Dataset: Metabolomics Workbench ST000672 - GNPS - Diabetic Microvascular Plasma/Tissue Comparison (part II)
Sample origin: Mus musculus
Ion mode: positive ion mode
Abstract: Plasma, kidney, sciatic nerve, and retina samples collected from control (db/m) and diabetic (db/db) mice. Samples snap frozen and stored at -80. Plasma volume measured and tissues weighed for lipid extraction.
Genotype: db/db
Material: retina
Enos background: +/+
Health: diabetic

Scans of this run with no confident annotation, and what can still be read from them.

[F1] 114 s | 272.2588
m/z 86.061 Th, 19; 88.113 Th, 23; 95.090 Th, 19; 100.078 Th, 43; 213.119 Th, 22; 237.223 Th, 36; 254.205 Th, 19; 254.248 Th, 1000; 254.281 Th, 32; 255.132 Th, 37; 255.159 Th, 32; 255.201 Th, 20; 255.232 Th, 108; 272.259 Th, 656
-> Ion formula probably C16H34NO2+. Another ion of the same compound would help confirm this. Estimated probability 0.60.
Fragment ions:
  254.248 = C16H32NO+ (H2O lost)
  255.232 = C16H31O2+ (NH3 lost)
  272.259 = C16H34NO2+ precursor

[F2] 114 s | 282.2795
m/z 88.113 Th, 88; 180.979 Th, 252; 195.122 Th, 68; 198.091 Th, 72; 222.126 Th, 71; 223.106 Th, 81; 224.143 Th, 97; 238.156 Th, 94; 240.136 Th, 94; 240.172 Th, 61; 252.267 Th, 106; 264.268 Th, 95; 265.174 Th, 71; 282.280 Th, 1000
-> Ion formula probably C18H36NO+.

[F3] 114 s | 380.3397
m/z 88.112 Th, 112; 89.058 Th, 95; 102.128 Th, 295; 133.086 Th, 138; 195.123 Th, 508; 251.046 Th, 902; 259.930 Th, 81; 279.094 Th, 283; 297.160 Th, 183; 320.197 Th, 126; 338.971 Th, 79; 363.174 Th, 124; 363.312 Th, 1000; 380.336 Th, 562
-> Low-mass fragments fit 102.128 C6H16N+, 88.112 C5H14N+. No confident formula. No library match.

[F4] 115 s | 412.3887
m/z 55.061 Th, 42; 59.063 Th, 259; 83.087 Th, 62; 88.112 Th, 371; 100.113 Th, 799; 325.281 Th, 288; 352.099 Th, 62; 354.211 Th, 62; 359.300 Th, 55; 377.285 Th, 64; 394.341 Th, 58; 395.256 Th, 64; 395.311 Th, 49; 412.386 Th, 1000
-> Low-mass fragments fit 100.113 C6H14N+, 88.112 C5H14N+. No confident formula. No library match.

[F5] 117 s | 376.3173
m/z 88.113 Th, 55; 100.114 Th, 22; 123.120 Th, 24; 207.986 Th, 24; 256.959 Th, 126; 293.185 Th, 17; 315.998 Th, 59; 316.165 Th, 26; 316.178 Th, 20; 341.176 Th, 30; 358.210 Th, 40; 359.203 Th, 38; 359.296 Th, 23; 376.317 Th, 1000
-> No confident formula. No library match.

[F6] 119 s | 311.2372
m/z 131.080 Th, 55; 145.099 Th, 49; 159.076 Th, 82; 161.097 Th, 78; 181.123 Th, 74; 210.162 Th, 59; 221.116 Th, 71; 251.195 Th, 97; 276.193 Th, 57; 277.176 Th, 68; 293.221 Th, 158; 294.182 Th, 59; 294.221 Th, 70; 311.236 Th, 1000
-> Ion formula probably C22H31O+. This scan alone may not settle the call.

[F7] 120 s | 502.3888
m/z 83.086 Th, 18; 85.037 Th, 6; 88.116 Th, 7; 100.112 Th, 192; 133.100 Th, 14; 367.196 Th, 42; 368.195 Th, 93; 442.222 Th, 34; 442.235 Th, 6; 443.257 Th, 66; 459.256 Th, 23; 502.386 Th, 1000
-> Low-mass fragments fit 133.100 C10H13+, 100.112 C6H14N+, 83.086 C6H11+. No confident formula. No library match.

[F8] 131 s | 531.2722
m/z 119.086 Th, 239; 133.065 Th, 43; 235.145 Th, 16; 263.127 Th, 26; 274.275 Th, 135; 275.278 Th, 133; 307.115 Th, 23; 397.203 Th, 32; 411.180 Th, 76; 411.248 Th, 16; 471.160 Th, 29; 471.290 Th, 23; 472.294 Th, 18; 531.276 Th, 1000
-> Ion formula probably C33H39O6+. Another ion of the same compound would help confirm this. Estimated probability 0.53.
Fragment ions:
  119.086 = C9H11+
  133.065 = C9H9O+
  263.127 = C15H19O4+
  411.180 = C24H27O6+
  531.276 = C33H39O6+ precursor

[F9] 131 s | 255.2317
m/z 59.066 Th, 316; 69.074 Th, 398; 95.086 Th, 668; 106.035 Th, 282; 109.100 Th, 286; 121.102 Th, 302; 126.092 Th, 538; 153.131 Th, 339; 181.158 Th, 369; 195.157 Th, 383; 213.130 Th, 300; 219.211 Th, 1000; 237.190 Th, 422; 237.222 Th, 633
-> Losses from the precursor: H2O to 237.222, 2 H2O to 219.211. Low-mass fragments fit 95.086 C7H11+. No confident formula. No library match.

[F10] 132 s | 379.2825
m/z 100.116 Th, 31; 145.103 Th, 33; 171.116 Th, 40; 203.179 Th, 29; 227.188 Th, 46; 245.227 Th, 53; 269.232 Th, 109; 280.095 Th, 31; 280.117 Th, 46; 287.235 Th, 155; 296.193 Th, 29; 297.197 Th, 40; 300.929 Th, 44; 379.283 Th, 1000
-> Ion formula C23H39O4+; adduct and structure open. This scan alone may not settle the call.

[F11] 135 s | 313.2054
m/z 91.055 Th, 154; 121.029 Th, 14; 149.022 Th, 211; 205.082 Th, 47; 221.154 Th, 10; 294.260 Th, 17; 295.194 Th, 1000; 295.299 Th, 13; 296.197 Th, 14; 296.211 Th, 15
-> Losses from the precursor: H2O to 295.194. Low-mass fragments fit 91.055 C7H7+. No confident formula. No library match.

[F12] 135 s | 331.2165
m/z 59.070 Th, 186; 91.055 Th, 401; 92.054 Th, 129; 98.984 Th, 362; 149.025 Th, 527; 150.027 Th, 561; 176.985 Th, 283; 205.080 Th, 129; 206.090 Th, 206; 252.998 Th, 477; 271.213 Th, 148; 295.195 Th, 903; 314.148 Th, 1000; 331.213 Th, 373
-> Losses from the precursor: 2 H2O to 295.195. Low-mass fragments fit 91.055 C7H7+. No confident formula. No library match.

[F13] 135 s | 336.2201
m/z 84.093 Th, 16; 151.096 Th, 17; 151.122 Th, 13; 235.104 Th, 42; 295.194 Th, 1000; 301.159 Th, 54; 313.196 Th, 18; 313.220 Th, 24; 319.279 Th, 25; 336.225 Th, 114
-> Formula candidates: C16H34NO4S+ (score 0.56, explains 56%). Top candidate: [M+H]+ of C16H33NO4S. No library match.

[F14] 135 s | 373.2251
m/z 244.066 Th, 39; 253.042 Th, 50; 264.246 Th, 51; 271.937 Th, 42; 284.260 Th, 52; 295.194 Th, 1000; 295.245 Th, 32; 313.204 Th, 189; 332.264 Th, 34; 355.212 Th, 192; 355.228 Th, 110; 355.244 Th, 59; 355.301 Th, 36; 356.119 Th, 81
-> Losses from the precursor: C2H4O2 to 313.204. Formula candidates: C20H29N4O3+ (score 0.09, explains 38%). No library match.

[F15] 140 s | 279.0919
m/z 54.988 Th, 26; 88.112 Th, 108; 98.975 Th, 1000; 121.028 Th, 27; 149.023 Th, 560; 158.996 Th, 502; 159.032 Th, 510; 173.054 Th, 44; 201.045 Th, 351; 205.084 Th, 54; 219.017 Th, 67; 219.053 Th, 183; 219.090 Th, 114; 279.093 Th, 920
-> Ion formula C18H16OP+; adduct and structure open. Some main peaks are unassigned, so the spectrum may be mixed.

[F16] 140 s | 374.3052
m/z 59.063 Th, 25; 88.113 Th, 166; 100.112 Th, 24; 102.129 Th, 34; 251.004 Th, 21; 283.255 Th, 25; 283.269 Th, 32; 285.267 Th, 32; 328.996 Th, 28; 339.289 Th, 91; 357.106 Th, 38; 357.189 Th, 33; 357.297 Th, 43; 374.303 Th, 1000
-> Ion formula probably C24H40NO2+.

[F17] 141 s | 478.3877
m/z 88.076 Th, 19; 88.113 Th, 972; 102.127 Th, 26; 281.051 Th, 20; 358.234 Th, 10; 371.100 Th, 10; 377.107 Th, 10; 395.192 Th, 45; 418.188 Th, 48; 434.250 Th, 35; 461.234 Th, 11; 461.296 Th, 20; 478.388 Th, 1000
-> Ion formula C29H52NO4+; adduct and structure open. This scan alone may not settle the call. Estimated probability 0.95.
Fragment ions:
  88.113 = C5H14N+
  478.388 = C29H52NO4+ precursor

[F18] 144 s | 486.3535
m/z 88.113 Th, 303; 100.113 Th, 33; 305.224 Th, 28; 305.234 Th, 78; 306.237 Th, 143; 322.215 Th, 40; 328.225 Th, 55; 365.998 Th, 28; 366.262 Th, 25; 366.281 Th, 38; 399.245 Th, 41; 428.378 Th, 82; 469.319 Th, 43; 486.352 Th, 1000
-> Low-mass fragments fit 100.113 C6H14N+, 88.113 C5H14N+. No confident formula. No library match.

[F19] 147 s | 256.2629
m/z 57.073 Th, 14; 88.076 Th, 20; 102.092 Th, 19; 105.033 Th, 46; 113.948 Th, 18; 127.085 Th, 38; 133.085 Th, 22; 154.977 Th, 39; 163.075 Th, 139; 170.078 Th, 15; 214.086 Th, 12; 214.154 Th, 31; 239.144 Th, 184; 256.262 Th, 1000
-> Ion formula probably C16H34NO+.

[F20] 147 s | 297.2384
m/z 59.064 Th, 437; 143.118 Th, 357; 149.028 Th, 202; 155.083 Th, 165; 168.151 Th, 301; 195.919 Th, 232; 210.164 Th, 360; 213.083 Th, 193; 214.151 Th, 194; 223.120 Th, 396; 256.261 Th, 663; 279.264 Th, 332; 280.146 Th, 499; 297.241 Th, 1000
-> No confident formula. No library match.

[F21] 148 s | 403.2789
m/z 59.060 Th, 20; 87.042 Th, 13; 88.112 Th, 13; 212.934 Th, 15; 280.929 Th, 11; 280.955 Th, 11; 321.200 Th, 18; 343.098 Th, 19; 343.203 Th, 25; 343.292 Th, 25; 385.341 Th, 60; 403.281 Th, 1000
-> Low-mass fragments fit 88.112 C5H14N+, 59.060 C2H7N2+. No confident formula. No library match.

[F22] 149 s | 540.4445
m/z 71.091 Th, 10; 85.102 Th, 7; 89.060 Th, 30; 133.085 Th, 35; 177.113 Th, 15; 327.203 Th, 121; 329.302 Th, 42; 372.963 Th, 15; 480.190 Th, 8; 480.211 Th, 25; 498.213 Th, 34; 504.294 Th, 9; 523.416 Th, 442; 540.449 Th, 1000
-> Ion formula C28H62NO8+; adduct and structure open. This scan alone may not settle the call.

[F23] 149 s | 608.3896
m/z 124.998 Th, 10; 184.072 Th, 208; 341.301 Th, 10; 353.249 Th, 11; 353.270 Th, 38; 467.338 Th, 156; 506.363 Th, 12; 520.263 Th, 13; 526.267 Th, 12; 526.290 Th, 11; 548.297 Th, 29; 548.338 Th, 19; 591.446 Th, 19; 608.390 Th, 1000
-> Probably PC 22:1;O, C30H58NO9P, as [M+H]+. Estimated probability 0.82.
Fragment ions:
  184.072 = C5H15NO4P+
  353.270 = C21H37O4+
  467.338 = C27H47O6+
  506.363 = C26H53NO6P+
  608.390 = C30H59NO9P+ precursor

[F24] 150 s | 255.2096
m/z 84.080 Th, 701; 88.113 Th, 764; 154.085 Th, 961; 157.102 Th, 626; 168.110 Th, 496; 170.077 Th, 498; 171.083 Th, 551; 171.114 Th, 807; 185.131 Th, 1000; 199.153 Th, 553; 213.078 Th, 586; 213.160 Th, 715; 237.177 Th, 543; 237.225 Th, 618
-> No confident formula. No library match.

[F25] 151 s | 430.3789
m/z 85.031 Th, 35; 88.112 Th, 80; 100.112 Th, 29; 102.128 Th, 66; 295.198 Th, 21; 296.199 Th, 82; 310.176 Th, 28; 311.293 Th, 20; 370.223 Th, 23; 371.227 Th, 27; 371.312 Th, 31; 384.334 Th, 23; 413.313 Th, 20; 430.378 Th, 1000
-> Low-mass fragments fit 102.128 C6H16N+, 100.112 C6H14N+, 88.112 C5H14N+. No confident formula. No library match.

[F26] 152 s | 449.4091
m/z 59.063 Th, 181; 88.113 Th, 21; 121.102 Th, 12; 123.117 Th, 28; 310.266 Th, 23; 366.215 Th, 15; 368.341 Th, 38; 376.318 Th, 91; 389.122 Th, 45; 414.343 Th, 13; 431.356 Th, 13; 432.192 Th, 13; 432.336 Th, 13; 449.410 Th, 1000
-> Low-mass fragments fit 123.117 C9H15+, 121.102 C9H13+. No confident formula. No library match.

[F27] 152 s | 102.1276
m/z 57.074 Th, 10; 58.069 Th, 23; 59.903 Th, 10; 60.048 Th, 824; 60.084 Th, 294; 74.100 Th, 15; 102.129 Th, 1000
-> Ion formula probably C6H16N+. Some main peaks are unassigned, so the spectrum may be mixed.

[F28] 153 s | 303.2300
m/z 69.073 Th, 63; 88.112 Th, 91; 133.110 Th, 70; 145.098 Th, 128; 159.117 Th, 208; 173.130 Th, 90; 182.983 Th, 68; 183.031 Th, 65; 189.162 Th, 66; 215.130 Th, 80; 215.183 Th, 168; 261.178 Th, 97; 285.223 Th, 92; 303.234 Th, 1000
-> Low-mass fragments fit 159.117 C12H15+, 88.112 C5H14N+. No confident formula. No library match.

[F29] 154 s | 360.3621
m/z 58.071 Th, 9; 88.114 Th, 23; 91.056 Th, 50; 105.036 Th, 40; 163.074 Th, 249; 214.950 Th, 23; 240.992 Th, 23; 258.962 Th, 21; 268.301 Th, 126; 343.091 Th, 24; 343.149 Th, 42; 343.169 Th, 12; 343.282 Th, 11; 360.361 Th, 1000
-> Ion formula probably C25H46N+. The call may need more than this one scan.
